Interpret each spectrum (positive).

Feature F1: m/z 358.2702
strong (>30%): 86.0965 [C5H12N+] 199.1805 [C11H23N2O+ (loss of C7H13NO3)]
medium (5-30%): 123.1169 [C9H15+] 143.0943 216.1236 [C10H18NO4+ (loss of C8H18N2)] 227.1756 [C12H23N2O2+ (loss of C6H13NO2)] 245.1860 [C12H25N2O3+ (loss of C6H11NO)]
weak (<5%): 84.0809 120.0806 [C8H10N+] 132.1020 159.0649 [C7H11O4+ (loss of C11H25N3)] 202.1076 [C9H16NO4+ (loss of C9H20N2)] 217.1263 250.1545
What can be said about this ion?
[M+H]+ of C18H35N3O4; a weak lead is Leu-Leu-Ile, CCC(C)C(NC(=O)C(CC(C)C)NC(=O)C(N)CC(C)C)C(=O)O or something close to it. Estimated probability 0.51. Observed at 152 s.

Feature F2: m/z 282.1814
strong (>30%): 86.0714 [C3H8N3+ (loss of C11H16O3)] 86.0964 [C5H12N+ (loss of C9H12N2O3)] 87.0793 116.0821 [C4H10N3O+ (loss of C10H14O2)] 118.0976 [C4H12N3O+ (loss of C10H12O2)] 119.0692 135.0808 [C9H11O+ (loss of C5H13N3O2)] 136.0840 209.1162 [C10H15N3O2+•]
medium (5-30%): 100.0869 [C4H10N3+ (loss of C10H14O3)] 107.0854 [C8H11+ (loss of C6H13N3O3)] 108.0889 137.0965 [C9H13O+ (loss of C5H11N3O2)] 183.1492 [C10H19N2O+ (loss of C4H5NO2)]
Best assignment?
Best ion formula, uncertain: C14H24N3O3+. This scan alone may not settle the call. Estimated probability 0.51. Observed at 154 s.

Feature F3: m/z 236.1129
strong (>30%): 120.0807 121.0843 159.0652 [C7H11O4+ (loss of C2H7NO2)]
medium (5-30%): 88.1121 89.1155 113.0598 [C6H9O2+ (loss of C3H9NO4)] 218.1188
weak (<5%): 133.0647 134.0958 190.1224 191.1176 194.1178 218.1538 219.1547
Which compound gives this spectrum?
The ion is C9H18NO6+. This scan alone may not settle the call. Estimated probability 0.96. Observed at 158 s.

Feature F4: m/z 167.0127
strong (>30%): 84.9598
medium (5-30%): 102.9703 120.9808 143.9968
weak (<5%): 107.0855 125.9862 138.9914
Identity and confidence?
Reads as inorganic or metal-containing ion. Estimated probability 0.80. Observed at 159 s.

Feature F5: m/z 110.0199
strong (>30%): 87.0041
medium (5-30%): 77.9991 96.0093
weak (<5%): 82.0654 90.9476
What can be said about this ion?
Probably not a sample metabolite as such: magnesium adduct ion, MgC2H4N3O+. This scan alone may not settle the call. Estimated probability 0.90. Observed at 160 s.

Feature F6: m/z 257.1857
strong (>30%): 139.0753 [C8H11O2+ (loss of C5H14N2O)] 195.1378 [C12H19O2+ (loss of CH6N2O)] 240.1597 [C13H22NO3+ (loss of NH3)] 241.1437
medium (5-30%): 86.0967 [C5H12N+ (loss of C8H13NO3)] 102.0913 [C5H12NO+ (loss of C8H13NO2)] 110.0601 [C6H8NO+ (loss of C7H17NO2)] 111.0801 [C7H11O+ (loss of C6H14N2O2)] 115.0390 [C5H7O3+ (loss of C8H18N2)] 131.0491 [C9H7O+ (loss of C4H18N2O2)] 138.0548 [C7H8NO2+ (loss of C6H17NO)] 143.0822 [C6H11N2O2+ (loss of C7H14O)] 212.1466 223.1326
Annotation?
Best ion formula, uncertain: C13H25N2O3+. Estimated probability 0.81. Observed at 167 s.

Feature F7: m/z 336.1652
strong (>30%): 84.0808 86.0963 102.0915 123.1167 [C9H15+] 171.1255 193.1384 202.1069 [C9H16NO4+ (loss of C5H10O4)]
medium (5-30%): 81.0700 [C6H9+] 120.0808 140.1433 190.0582 298.7110 308.3447
Best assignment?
Best ion formula, uncertain: C14H26NO8+. This scan alone may not settle the call. Estimated probability 0.80. Observed at 171 s.

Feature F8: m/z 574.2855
strong (>30%): 123.1169 [C9H15+] 159.0654 [C7H11O4+] 216.1233 [C10H18NO4+] 360.1656 [C16H26NO8+] 574.2864 [precursor]
medium (5-30%): 81.0701 [C6H9+] 84.0810 [C5H10N+] 86.0965 [C5H12N+] 99.0442 [C5H7O2+] 102.0915 [C5H12NO+] 115.0390 [C5H7O3+] 176.0913 [C7H14NO4+]
weak (<5%): 145.0499 [C6H9O4+] 242.1386 [C12H20NO4+]
What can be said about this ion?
Best ion formula, uncertain: C27H44NO12+. Estimated probability 0.78. Observed at 174 s.

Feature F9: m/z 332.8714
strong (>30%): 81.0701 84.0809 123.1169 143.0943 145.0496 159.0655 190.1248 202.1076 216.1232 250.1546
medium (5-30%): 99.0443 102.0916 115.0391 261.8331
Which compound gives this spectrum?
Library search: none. No formula scored well. Fragments with one fitting formula: 123.1169 C9H15+, 115.0391 C5H7O3+, 102.0916 C5H12NO+, 99.0443 C5H7O2+, 84.0809 C5H10N+, 81.0701 C6H9+. Commonly read as 84.0809 (lysine or pipecolate immonium), though other structures fit. Observed at 176 s.

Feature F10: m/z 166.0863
strong (>30%): 138.0551 [C7H8NO2+ (loss of C2H4)] 166.0865 [precursor]
medium (5-30%): 94.0653 [C6H8N+ (loss of C3H4O2)] 110.0601 [C6H8NO+ (loss of C3H4O)]
weak (<5%): 96.0445 98.0602 120.0444 [C7H6NO+ (loss of C2H6O)] 120.0809 [C8H10N+ (loss of CH2O2)] 124.0761 124.0874 138.1277 142.9673
Best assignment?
Tentatively benzocaine, CCOC(=O)c1ccc(N)cc1 (C9H11NO2, [M+H]+). Estimated probability 0.67. Observed at 177 s.
Possible structures for C9H11NO2 [M+H]+ (probability): 67% benzocaine, CCOC(=O)c1ccc(N)cc1 | 10% Ethyl 3-aminobenzoate, CCOC(=O)c1cccc(N)c1 | 23% something else

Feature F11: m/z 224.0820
strong (>30%): 179.0603 [C12H7N2+ (loss of CH3NO)] 207.0554 [C13H7N2O+ (loss of NH3)] 224.0824 [precursor]
medium (5-30%): 113.9637 141.9585 155.9747 159.9693 177.9562 197.0712 [C12H9N2O+ (loss of HCN)] 200.9723
weak (<5%): 164.1077 178.1228 206.1191 206.1540
Which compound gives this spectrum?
Likely phenazine-1-carboxamide, NC(=O)c1cccc2nc3ccccc3nc12 (C13H9N3O, [M+H]+). Class: Diazanaphthalenes. Estimated probability 0.86. Observed at 178 s.
Possible structures for C13H9N3O [M+H]+ (probability): 86% phenazine-1-carboxamide, NC(=O)c1cccc2nc3ccccc3nc12 | 14% something else

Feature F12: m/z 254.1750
strong (>30%): 119.0856 [C9H11+ (loss of C5H13NO3)]
medium (5-30%): 101.0949 125.1073 153.0217 157.1014 [C12H13+ (loss of C2H11NO3)] 159.1171 [C12H15+ (loss of C2H9NO3)] 170.0482 171.1168 [C13H15+ (loss of CH9NO3)] 172.0449 177.1018 178.1007 183.1167 [C14H15+ (loss of H9NO3)] 201.1275 [C14H17O+ (loss of 2 H2O + NH3)] 219.1384 [C14H19O2+ (loss of H2O + NH3)]
Which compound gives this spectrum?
Ion C14H24NO3+, likely [M+NH4]+ of C14H20O3; structure open. Estimated probability 0.76. Observed at 183 s.

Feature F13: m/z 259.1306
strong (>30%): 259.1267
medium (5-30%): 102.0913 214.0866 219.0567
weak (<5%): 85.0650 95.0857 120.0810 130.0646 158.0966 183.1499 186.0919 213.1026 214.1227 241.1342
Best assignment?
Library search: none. No formula scored well. Fragments with one fitting formula: 120.0810 C8H10N+, 102.0913 C5H12NO+, 95.0857 C7H11+, 85.0650 C5H9O+. Commonly read as 120.0810 (phenylalanine immonium), though other structures fit. Observed at 183 s.

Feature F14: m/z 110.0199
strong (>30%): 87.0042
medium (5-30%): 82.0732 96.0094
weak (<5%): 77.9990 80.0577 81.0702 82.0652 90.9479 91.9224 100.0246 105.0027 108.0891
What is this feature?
Probably not a sample metabolite as such: magnesium adduct ion, MgC2H4N3O+. Estimated probability 0.92. Observed at 184 s.

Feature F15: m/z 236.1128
strong (>30%): 159.0654 [C7H11O4+ (loss of C2H7NO2)]
medium (5-30%): 113.0597 [C6H9O2+ (loss of C3H9NO4)]
weak (<5%): 88.1122 107.0493 110.0844 117.0545 121.0645 [C8H9O+ (loss of CH9NO5)] 126.1485 177.0546 204.1024 218.1183 218.1553
What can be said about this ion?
Likely triacetin, CC(=O)OCC(COC(C)=O)OC(C)=O (C9H14O6, [M+NH4]+). Estimated probability 0.90. Observed at 189 s.
Possible structures for C9H14O6 [M+NH4]+ (probability): 90% triacetin, CC(=O)OCC(COC(C)=O)OC(C)=O | 10% something else

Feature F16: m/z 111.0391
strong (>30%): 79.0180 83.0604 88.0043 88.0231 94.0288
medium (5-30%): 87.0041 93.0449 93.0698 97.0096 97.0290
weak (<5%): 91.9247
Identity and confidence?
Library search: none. No formula scored well. Observed at 189 s.

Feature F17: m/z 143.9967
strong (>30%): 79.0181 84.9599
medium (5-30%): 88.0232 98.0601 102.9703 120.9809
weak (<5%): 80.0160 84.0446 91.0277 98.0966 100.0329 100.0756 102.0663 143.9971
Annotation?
Probably not a sample metabolite as such: calcium adduct ion, CaC3H6NO3+. Estimated probability 0.58. Observed at 189 s.

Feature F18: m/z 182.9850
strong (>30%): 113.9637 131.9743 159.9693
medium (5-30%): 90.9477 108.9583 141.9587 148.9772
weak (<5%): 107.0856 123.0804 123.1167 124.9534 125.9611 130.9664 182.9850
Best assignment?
Reads as inorganic or metal-containing ion. Estimated probability 0.80. Observed at 190 s.

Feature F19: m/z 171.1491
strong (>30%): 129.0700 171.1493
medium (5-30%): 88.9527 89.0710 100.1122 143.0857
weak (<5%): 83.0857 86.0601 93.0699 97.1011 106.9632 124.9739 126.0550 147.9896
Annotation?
Best ion formula, uncertain: C9H19N2O+. Observed at 191 s.

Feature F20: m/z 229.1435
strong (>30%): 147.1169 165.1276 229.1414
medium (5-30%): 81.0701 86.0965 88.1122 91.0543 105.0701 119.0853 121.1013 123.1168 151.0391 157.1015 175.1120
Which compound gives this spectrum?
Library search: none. No formula scored well. Neutral losses: 3 H2O to 175.1120, CH2O2 + H2O to 165.1276. Fragments with one fitting formula: 165.1276 C11H17O+, 123.1168 C9H15+, 121.1013 C9H13+, 88.1122 C5H14N+, 86.0965 C5H12N+, 81.0701 C6H9+. Observed at 192 s.

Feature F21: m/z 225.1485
strong (>30%): 81.0702 [C6H9+ (loss of C7H12O3)] 95.0855 [C7H11+ (loss of C6H10O3)] 107.0855 [C8H11+ (loss of C5H10O3)] 109.1012 [C8H13+ (loss of C5H8O3)] 137.1325 [C10H17+ (loss of C3H4O3)] 147.0553 149.1324 [C11H17+ (loss of C2H4O3)] 165.1276 [C11H17O+ (loss of C2H4O2)] 207.0552
medium (5-30%): 161.1327 [C12H17+ (loss of CH2O2 + H2O)] 179.0609 189.1633 207.1377 [C13H19O2+ (loss of H2O)] 225.1484 [precursor]
Best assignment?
The ion is C13H21O3+. Estimated probability 1.00. Observed at 198 s.

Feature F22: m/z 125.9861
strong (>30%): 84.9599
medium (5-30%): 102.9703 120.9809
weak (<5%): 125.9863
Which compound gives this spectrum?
Probably not a sample metabolite as such: calcium adduct ion, CaC3H4NO2+. Estimated probability 0.65. Observed at 201 s.

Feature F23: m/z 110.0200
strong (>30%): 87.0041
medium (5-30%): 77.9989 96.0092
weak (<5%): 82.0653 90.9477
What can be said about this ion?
Probably not a sample metabolite as such: magnesium adduct ion, MgC2H4N3O+. Estimated probability 0.92. Observed at 215 s.

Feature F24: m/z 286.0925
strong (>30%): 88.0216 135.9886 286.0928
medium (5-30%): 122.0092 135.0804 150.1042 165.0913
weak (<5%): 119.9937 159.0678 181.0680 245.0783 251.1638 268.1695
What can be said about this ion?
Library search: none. Formula candidates: C13H20NO2S2+ (89% of fragment height). Observed at 217 s.

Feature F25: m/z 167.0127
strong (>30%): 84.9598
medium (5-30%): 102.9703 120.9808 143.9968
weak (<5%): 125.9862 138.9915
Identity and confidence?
Reads as inorganic or metal-containing ion. Estimated probability 0.80. Observed at 218 s.

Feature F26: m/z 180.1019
strong (>30%): 152.0707 [C8H10NO2+ (loss of C2H4)] 180.1020 [precursor]
medium (5-30%): 137.0472 [C7H7NO2+•] 165.0786 [C9H11NO2+•]
weak (<5%): 93.0574 97.9917 108.0806 116.0017 120.0443 [C7H6NO+ (loss of C3H8O)] 120.0802 124.0757 134.0598 138.1277
What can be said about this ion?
Tentatively ethyl 4-(methylamino)benzoate, CCOC(=O)c1ccc(NC)cc1 (C10H13NO2, [M+H]+). Class: Benzene and substituted derivatives. Estimated probability 0.54. Observed at 219 s.
Possible structures for C10H13NO2 [M+H]+ (probability): 54% ethyl 4-(methylamino)benzoate, CCOC(=O)c1ccc(NC)cc1 | 46% something else

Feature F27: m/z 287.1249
strong (>30%): 287.1247 [precursor]
weak (<5%): 81.0699 [C6H9+] 85.0648 [C5H9O+] 95.0851 [C7H11+ (loss of C8H9NaO4)] 105.0336 [C7H5O+ (loss of C8H15NaO3)] 105.0698 [C8H9+ (loss of C7H11NaO4)] 109.1012 [C8H13+ (loss of C7H7NaO4)] 113.0596 [C6H9O2+ (loss of C9H11NaO2)] 119.0856 [C9H11+ (loss of C6H9NaO4)] 151.0997 156.8019 240.9105 251.2009
Annotation?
Best ion formula, uncertain: C15H20NaO4+. This scan alone may not settle the call. Estimated probability 0.78. Observed at 222 s.

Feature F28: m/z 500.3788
strong (>30%): 117.0910 [C6H13O2+] 175.1330 [C9H19O3+]
medium (5-30%): 99.0805 [C6H11O+] 115.0754 [C6H11O2+] 233.1750 [C12H25O4+] 447.3480 483.3536 [C24H51O9+ (loss of NH3)]
weak (<5%): 86.0967 97.0649 101.0961 157.1224 201.0910 291.2174 479.8520
Which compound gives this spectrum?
Likely PPG (8), CC(O)COC(C)COC(C)COC(C)COC(C)COC(C)COC(C)COC(C)CO (C24H50O9, [M+NH4]+). Estimated probability 0.77. Observed at 223 s.
Possible structures for C24H50O9 [M+NH4]+ (probability): 77% PPG (8), CC(O)COC(C)COC(C)COC(C)COC(C)COC(C)COC(C)COC(C)CO | 5% OCCCOCCCOCCCOCCCOCCCOCCCOCCCOCCCO | 4% CC(O)COC(C)COC(C)COC(C)COCC(C)OCC(C)OCC(C)OCC(C)O | 14% something else

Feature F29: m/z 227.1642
strong (>30%): 81.0701 [C6H9+ (loss of C7H14O3)] 90.9767 95.0857 [C7H11+ (loss of C6H12O3)] 133.1013 [C10H13+ (loss of C3H10O3)] 173.1327 [C13H17+ (loss of 3 H2O)] 191.1431 [C13H19O+ (loss of 2 H2O)] 209.1538 [C13H21O2+ (loss of H2O)]
medium (5-30%): 93.0699 [C7H9+ (loss of C6H14O3)] 105.0698 [C8H9+ (loss of C5H14O3)] 107.0857 [C8H11+ (loss of C5H12O3)] 121.1010 [C9H13+ (loss of C4H10O3)] 125.0959 [C8H13O+ (loss of C5H10O2)] 149.1328 [C11H17+ (loss of C2H6O3)] 163.1481 [C12H19+ (loss of CH2O2 + H2O)]
Annotation?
Ion C13H23O3+, likely [M+H]+ of C13H22O3; structure open. Estimated probability 0.87. Observed at 223 s.
Possible structures for C13H22O3 [M+H]+ (probability): 21% tridecane-2,7,12-trione, CC(=O)CCCCC(=O)CCCCC(C)=O | 79% something else

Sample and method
Species: Homo sapiens
Acquired on: Q Exactive
Sample: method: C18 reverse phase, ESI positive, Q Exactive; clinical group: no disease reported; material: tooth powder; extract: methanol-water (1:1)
Data set: phase2 1000 teeth
MassIVE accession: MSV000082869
